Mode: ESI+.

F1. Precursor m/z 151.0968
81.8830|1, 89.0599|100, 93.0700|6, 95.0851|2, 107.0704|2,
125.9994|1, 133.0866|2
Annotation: [M+H]+ of C6H14O4, probably Triethylene glycol, OCCOCCOCCO. RT 1.7 min. Collision energy 30.
Structure candidates for C6H14O4 [M+H]+, most likely first: Triethylene glycol, OCCOCCOCCO 0.81; not listed 0.19
Assigned peaks: 89.0599 C4H9O2+ (loss of C2H6O2)

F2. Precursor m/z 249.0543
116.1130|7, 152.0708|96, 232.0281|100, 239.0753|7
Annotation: Tentatively Paracetamol sulfate, CC(=O)Nc1ccc(OS(=O)(=O)O)cc1 or a related isomer (C8H9NO5S, [M+NH4]+). RT 1.7 min. Collision energy 30.
Structure candidates for C8H9NO5S [M+NH4]+, most likely first: Paracetamol sulfate, CC(=O)Nc1ccc(OS(=O)(=O)O)cc1 0.48; not listed 0.52
Assigned peaks: 232.0281 C8H10NO5S+ (loss of NH3); 152.0708 C8H10NO2+ (loss of H3NO3S)

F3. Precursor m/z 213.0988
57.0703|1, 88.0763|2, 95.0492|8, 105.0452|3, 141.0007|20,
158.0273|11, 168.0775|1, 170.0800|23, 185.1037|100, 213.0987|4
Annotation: Neutral losses: CO to 185.1037. Small ions: 95.0492 C6H7O+. No formula scored well. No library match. RT 1.8 min. Collision energy 30.

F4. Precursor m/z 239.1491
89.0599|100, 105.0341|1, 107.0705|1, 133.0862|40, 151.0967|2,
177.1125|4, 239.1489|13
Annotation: [M+H]+ of C10H22O6, probably pentaethylene glycol, OCCOCCOCCOCCOCCO. Likely class: Organooxygen compounds. RT 1.7 min. Collision energy 30.
Structure candidates for C10H22O6 [M+H]+, most likely first: pentaethylene glycol, OCCOCCOCCOCCOCCO 0.90; not listed 0.10
Assigned peaks: 239.1489 C10H23O6+ (precursor); 133.0862 C6H13O3+; 89.0599 C4H9O2+

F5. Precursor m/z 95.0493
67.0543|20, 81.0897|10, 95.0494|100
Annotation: Ion formula C6H7O+; adduct and structure open. A better scan would help confirm this. RT 1.9 min. Collision energy 30.
Assigned peaks: 95.0494 C6H7O+ (precursor); 67.0543 C5H7+ (loss of CO)

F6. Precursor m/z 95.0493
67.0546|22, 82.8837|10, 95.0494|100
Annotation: Ion formula C6H7O+; adduct and structure open. A better scan would help confirm this. RT 1.8 min. Collision energy 30.
Assigned peaks: 95.0494 C6H7O+ (precursor); 67.0546 C5H7+ (loss of CO)

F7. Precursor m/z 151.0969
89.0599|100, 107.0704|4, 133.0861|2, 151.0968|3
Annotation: [M+H]+ of C6H14O4, probably Triethylene glycol, OCCOCCOCCO. RT 1.8 min. Collision energy 30.
Structure candidates for C6H14O4 [M+H]+, most likely first: Triethylene glycol, OCCOCCOCCO 0.81; not listed 0.19
Assigned peaks: 151.0968 C6H15O4+ (precursor); 89.0599 C4H9O2+ (loss of C2H6O2)

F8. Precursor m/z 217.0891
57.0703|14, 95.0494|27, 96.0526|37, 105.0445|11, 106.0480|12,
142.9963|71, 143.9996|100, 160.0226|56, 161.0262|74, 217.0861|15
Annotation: Probably not a sample metabolite as such: magnesium adduct ion, MgC4H16N3O4Na+. RT 1.8 min. Collision energy 30.

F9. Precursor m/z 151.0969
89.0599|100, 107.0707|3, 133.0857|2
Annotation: [M+H]+ of C6H14O4, probably Triethylene glycol, OCCOCCOCCO. RT 2.0 min. Collision energy 30.
Structure candidates for C6H14O4 [M+H]+, most likely first: Triethylene glycol, OCCOCCOCCO 0.81; not listed 0.19
Assigned peaks: 89.0599 C4H9O2+ (loss of C2H6O2)

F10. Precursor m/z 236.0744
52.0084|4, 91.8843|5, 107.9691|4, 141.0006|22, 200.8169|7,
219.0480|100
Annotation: Best ion formula, uncertain: C12H14NO2S+. RT 1.9 min. Collision energy 30.
Assigned peaks: 219.0480 C12H11O2S+ (loss of NH3); 141.0006 C6H5O2S+ (loss of C6H9N)

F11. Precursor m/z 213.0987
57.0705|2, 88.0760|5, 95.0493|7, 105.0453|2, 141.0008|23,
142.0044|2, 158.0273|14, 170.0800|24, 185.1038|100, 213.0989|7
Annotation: Neutral losses: CO to 185.1038. Small ions: 95.0493 C6H7O+, 88.0760 C4H10NO+. No formula scored well. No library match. RT 1.9 min. Collision energy 30.

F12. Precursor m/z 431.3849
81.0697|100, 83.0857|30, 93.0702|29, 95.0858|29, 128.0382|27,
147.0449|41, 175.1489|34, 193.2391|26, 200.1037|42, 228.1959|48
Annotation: Best ion formula, uncertain: C24H51N2O4+. A better scan would help confirm this. RT 2.0 min. Collision energy 30.
Assigned peaks: 228.1959 C13H26NO2+; 175.1489 C13H19+; 95.0858 C7H11+; 93.0702 C7H9+; 83.0857 C6H11+; 81.0697 C6H9+

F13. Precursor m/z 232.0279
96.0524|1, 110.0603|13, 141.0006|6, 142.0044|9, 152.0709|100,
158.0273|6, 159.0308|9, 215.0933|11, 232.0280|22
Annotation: [M+H]+ of C8H9NO5S, probably Paracetamol sulfate, CC(=O)Nc1ccc(OS(=O)(=O)O)cc1. The spectrum may be mixed. RT 1.8 min. Collision energy 30.
Structure candidates for C8H9NO5S [M+H]+, most likely first: Paracetamol sulfate, CC(=O)Nc1ccc(OS(=O)(=O)O)cc1 0.86; not listed 0.14
Assigned peaks: 232.0280 C8H10NO5S+ (precursor); 158.0273 C6H8NO2S+ (loss of C2H2O3); 152.0709 C8H10NO2+ (loss of SO3); 141.0006 C6H5O2S+ (loss of C2H5NO3); 110.0603 C6H8NO+

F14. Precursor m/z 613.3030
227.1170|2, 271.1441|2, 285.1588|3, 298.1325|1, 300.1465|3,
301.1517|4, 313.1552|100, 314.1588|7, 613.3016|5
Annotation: Tentatively C=CC1=C(C)C(=Cc2[nH]c(Cc3[nH]c(C=C4NC(=O)C(C=C)=C4C)c(C)c3CCC(=O)OC)c(CCC(=O)OC)c2C)NC1=O or a related isomer (C35H40N4O6, [M+H]+). RT 1.9 min. Collision energy 30.
Structure candidates for C35H40N4O6 [M+H]+, most likely first: C=CC1=C(C)C(=Cc2[nH]c(Cc3[nH]c(C=C4NC(=O)C(C)=C4C=C)c(C)c3CCC(=O)OC)c(CCC(=O)OC)c2C)NC1=O 0.30; C=CC1=C(C)C(=O)NC1=Cc1[nH]c(Cc2[nH]c(C=C3NC(=O)C(C)=C3C=C)c(C)c2CCC(=O)OC)c(CCC(=O)OC)c1C 0.17; C=CC1=C(C)C(=Cc2[nH]c(Cc3[nH]c(C=C4NC(=O)C(C=C)=C4C)c(C)c3C(C)CC(=O)O)c(C(C)CC(=O)O)c2C)NC1=O 0.08; C=CC1=C(C)C(=Cc2[nH]c(Cc3[nH]c(C=C4NC(=O)C(C=C)=C4C)c(C)c3CCC(=O)OC)c(CCC(=O)OC)c2C)NC1=O 0.07; C=CC1=C(C)C(=O)NC1=Cc1[nH]c(Cc2[nH]c(C=C3NC(=O)C(C)=C3C=C)c(C)c2CC(C)C(=O)O)c(CC(C)C(=O)O)c1C 0.04; not listed 0.34
Assigned peaks: 613.3016 C35H41N4O6+ (precursor); 313.1552 C18H21N2O3+

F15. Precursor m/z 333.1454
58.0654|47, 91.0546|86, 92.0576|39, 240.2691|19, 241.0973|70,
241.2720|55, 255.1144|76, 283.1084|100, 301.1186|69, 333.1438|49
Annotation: Best ion formula, uncertain: C17H21N2O5+. A better scan would help confirm this. The spectrum may be mixed. RT 1.8 min. Collision energy 30.
Assigned peaks: 333.1438 C17H21N2O5+ (precursor); 301.1186 C16H17N2O4+ (loss of CH4O); 283.1084 C16H15N2O3+ (loss of CH6O2); 255.1144 C15H15N2O2+ (loss of C2H6O3); 241.0973 C14H13N2O2+ (loss of C3H8O3); 91.0546 C7H7+; 58.0654 C3H8N+

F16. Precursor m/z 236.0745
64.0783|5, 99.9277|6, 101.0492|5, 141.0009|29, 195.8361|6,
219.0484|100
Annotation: Best ion formula, uncertain: C12H14NO2S+. RT 2.0 min. Collision energy 30.
Assigned peaks: 219.0484 C12H11O2S+ (loss of NH3); 141.0009 C6H5O2S+ (loss of C6H9N)

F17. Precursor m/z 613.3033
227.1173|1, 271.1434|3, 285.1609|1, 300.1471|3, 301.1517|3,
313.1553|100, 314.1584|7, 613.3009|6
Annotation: Tentatively C=CC1=C(C)C(=Cc2[nH]c(Cc3[nH]c(C=C4NC(=O)C(C=C)=C4C)c(C)c3CCC(=O)OC)c(CCC(=O)OC)c2C)NC1=O or a related isomer (C35H40N4O6, [M+H]+). RT 2.0 min. Collision energy 30.
Structure candidates for C35H40N4O6 [M+H]+, most likely first: C=CC1=C(C)C(=Cc2[nH]c(Cc3[nH]c(C=C4NC(=O)C(C)=C4C=C)c(C)c3CCC(=O)OC)c(CCC(=O)OC)c2C)NC1=O 0.30; C=CC1=C(C)C(=O)NC1=Cc1[nH]c(Cc2[nH]c(C=C3NC(=O)C(C)=C3C=C)c(C)c2CCC(=O)OC)c(CCC(=O)OC)c1C 0.17; C=CC1=C(C)C(=Cc2[nH]c(Cc3[nH]c(C=C4NC(=O)C(C=C)=C4C)c(C)c3C(C)CC(=O)O)c(C(C)CC(=O)O)c2C)NC1=O 0.08; C=CC1=C(C)C(=Cc2[nH]c(Cc3[nH]c(C=C4NC(=O)C(C=C)=C4C)c(C)c3CCC(=O)OC)c(CCC(=O)OC)c2C)NC1=O 0.07; C=CC1=C(C)C(=O)NC1=Cc1[nH]c(Cc2[nH]c(C=C3NC(=O)C(C)=C3C=C)c(C)c2CC(C)C(=O)O)c(CC(C)C(=O)O)c1C 0.04; not listed 0.34
Assigned peaks: 613.3009 C35H41N4O6+ (precursor); 313.1553 C18H21N2O3+

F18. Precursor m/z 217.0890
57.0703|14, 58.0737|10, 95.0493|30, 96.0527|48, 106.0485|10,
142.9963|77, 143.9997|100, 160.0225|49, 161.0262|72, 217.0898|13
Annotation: Probably not a sample metabolite as such: magnesium adduct ion, MgC4H16N3O4Na+. RT 1.7 min. Collision energy 30.

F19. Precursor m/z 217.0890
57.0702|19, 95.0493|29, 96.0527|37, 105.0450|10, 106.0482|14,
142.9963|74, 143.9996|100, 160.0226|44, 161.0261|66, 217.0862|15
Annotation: Probably not a sample metabolite as such: magnesium adduct ion, MgC4H16N3O4Na+. RT 1.9 min. Collision energy 30.

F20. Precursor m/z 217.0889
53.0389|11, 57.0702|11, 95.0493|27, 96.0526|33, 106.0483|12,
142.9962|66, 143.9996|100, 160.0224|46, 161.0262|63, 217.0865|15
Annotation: Probably not a sample metabolite as such: magnesium adduct ion, MgC4H16N3O4Na+. RT 1.9 min. Collision energy 30.

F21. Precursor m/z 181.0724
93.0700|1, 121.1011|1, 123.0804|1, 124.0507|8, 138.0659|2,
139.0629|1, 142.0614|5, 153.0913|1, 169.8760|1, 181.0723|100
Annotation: [M+H]+ of C7H8N4O2, probably Theophylline, Cn1c(=O)c2[nH]cnc2n(C)c1=O. RT 1.8 min. Collision energy 30.
Structure candidates for C7H8N4O2 [M+H]+, most likely first: Theophylline, Cn1c(=O)c2[nH]cnc2n(C)c1=O 0.71; Paraxanthine, Cn1c(O)nc2ncn(C)c2c1=O 0.09; 1,9-dimethyl-3H-purine-2,6-dione, Cn1c(=O)[nH]c2c(ncn2C)c1=O 0.04; not listed 0.16
Assigned peaks: 181.0723 C7H9N4O2+ (precursor); 142.0614 C5H8N3O2+ (loss of C2HN); 138.0659 C6H8N3O+ (loss of HNCO); 124.0507 C5H6N3O+ (loss of C2H3NO); 123.0804 C6H9N3+•

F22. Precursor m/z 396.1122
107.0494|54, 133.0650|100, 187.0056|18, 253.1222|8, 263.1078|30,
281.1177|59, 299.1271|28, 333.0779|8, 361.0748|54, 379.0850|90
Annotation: Tentatively Enterolactone 3''-sulfate, O=C1OCC(Cc2cccc(OS(=O)(=O)O)c2)C1Cc1cccc(O)c1 or a related isomer (C18H18O7S, [M+NH4]+). RT 1.9 min. Collision energy 30.
Structure candidates for C18H18O7S [M+NH4]+, most likely first: Enterolactone 3'-sulfate, O=C1OCC(Cc2cccc(O)c2)C1Cc1cccc(OS(=O)(=O)O)c1 0.30; Enterolactone 3''-sulfate, O=C1OCC(Cc2cccc(OS(=O)(=O)O)c2)C1Cc1cccc(O)c1 0.26; not listed 0.44
Assigned peaks: 379.0850 C18H19O7S+ (loss of NH3); 361.0748 C18H17O6S+ (loss of H2O + NH3); 253.1222 C17H17O2+; 187.0056 C7H7O4S+; 133.0650 C9H9O+; 107.0494 C7H7O+

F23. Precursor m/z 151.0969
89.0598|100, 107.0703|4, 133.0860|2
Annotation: [M+H]+ of C6H14O4, probably Triethylene glycol, OCCOCCOCCO. RT 1.8 min. Collision energy 30.
Structure candidates for C6H14O4 [M+H]+, most likely first: Triethylene glycol, OCCOCCOCCO 0.81; not listed 0.19
Assigned peaks: 107.0703 C4H11O3+ (loss of C2H4O); 89.0598 C4H9O2+ (loss of C2H6O2)

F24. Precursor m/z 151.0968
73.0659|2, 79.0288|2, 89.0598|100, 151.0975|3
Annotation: Ion C6H15O4+, likely [M+H]+ of C6H14O4; structure open. RT 1.9 min. Collision energy 30.
Structure candidates for C6H14O4 [M+H]+, most likely first: Triethylene glycol, OCCOCCOCCO 0.41; not listed 0.59
Assigned peaks: 151.0975 C6H15O4+ (precursor); 89.0598 C4H9O2+ (loss of C2H6O2)

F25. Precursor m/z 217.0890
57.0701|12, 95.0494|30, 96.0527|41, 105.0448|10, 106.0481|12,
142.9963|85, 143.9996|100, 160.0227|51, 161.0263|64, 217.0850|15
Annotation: Probably not a sample metabolite as such: magnesium adduct ion, MgC4H16N3O4Na+. RT 1.7 min. Collision energy 30.

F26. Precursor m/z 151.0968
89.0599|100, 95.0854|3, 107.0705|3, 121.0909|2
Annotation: Ion C6H15O4+, likely [M+H]+ of C6H14O4; structure open. RT 1.9 min. Collision energy 30.
Structure candidates for C6H14O4 [M+H]+, most likely first: Triethylene glycol, OCCOCCOCCO 0.41; not listed 0.59
Assigned peaks: 89.0599 C4H9O2+ (loss of C2H6O2)

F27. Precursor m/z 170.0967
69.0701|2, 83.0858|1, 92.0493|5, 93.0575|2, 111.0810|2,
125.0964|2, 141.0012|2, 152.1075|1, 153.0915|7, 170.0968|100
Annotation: Ion formula C12H12N+; adduct and structure open. RT 1.9 min. Collision energy 30.

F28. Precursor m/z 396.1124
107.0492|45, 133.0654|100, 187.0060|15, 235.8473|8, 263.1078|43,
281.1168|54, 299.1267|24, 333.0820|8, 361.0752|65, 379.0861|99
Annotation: Tentatively Enterolactone 3''-sulfate, O=C1OCC(Cc2cccc(OS(=O)(=O)O)c2)C1Cc1cccc(O)c1 or a related isomer (C18H18O7S, [M+NH4]+). RT 1.9 min. Collision energy 30.
Structure candidates for C18H18O7S [M+NH4]+, most likely first: Enterolactone 3'-sulfate, O=C1OCC(Cc2cccc(O)c2)C1Cc1cccc(OS(=O)(=O)O)c1 0.30; Enterolactone 3''-sulfate, O=C1OCC(Cc2cccc(OS(=O)(=O)O)c2)C1Cc1cccc(O)c1 0.26; not listed 0.44
Assigned peaks: 379.0861 C18H19O7S+ (loss of NH3); 361.0752 C18H17O6S+ (loss of H2O + NH3); 187.0060 C7H7O4S+; 133.0654 C9H9O+; 107.0492 C7H7O+

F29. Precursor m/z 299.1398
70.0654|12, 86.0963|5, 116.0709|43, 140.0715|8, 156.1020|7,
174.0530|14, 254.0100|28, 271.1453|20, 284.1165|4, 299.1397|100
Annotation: Best ion formula, uncertain: C17H19N2O3+. The spectrum may be mixed. RT 1.7 min. Collision energy 30.
Assigned peaks: 299.1397 C17H19N2O3+ (precursor); 271.1453 C16H19N2O2+ (loss of CO); 156.1020 C8H14NO2+; 140.0715 C7H10NO2+; 116.0709 C5H10NO2+; 86.0963 C5H12N+; 70.0654 C4H8N+

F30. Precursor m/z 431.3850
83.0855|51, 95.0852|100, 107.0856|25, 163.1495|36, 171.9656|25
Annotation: Best ion formula, uncertain: C24H51N2O4+. A better scan would help confirm this. RT 1.9 min. Collision energy 30.
Assigned peaks: 107.0856 C8H11+; 95.0852 C7H11+; 83.0855 C6H11+

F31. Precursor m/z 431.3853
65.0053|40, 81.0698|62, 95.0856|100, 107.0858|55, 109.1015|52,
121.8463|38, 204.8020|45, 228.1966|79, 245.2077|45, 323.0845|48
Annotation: Best ion formula, uncertain: C24H51N2O4+. RT 2.0 min. Collision energy 30.
Assigned peaks: 228.1966 C13H26NO2+; 109.1015 C8H13+; 107.0858 C8H11+; 95.0856 C7H11+; 81.0698 C6H9+

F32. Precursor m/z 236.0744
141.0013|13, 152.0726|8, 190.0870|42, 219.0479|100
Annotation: Best ion formula, uncertain: C12H14NO2S+. RT 1.7 min. Collision energy 30.
Assigned peaks: 219.0479 C12H11O2S+ (loss of NH3); 190.0870 C11H12NO2+ (loss of CH2S); 141.0013 C6H5O2S+ (loss of C6H9N)

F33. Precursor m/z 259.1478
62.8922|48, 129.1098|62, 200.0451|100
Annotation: Best ion formula, uncertain: C12H23N2O2S+. A better scan would help confirm this. Some main peaks are unassigned, so the spectrum may be mixed. RT 2.0 min. Collision energy 30.

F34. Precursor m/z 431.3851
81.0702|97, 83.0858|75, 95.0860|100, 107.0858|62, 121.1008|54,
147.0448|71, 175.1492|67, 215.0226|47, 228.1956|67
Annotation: Best ion formula, uncertain: C24H51N2O4+. A better scan would help confirm this. RT 1.8 min. Collision energy 30.
Assigned peaks: 228.1956 C13H26NO2+; 175.1492 C13H19+; 121.1008 C9H13+; 107.0858 C8H11+; 95.0860 C7H11+; 83.0858 C6H11+; 81.0702 C6H9+

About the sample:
MS platform: Thermo Q Exactive Plus Orbitrap
Sample: run type: pooled QC; method: HILIC, positive mode; material: Jejunum
Study: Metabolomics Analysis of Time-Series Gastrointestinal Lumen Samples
